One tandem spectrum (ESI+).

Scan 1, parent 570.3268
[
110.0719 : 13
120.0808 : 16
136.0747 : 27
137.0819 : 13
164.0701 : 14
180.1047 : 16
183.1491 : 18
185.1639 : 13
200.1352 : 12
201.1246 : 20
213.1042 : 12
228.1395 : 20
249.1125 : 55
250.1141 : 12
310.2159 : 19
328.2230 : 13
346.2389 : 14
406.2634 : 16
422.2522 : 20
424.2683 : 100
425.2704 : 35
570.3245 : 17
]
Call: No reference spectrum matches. No confident formula. Precursor loses C6H10O4 to 424.2683. Low-mass fragments fit 120.0808 C8H10N+. RT = 119 s

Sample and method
Organism: Mus musculus
Instrument: impact
Genotype: ApoE knockout
Material: feces
Data set: ApoE-Knockout Mice Hypoxia Antibiotics
Accession: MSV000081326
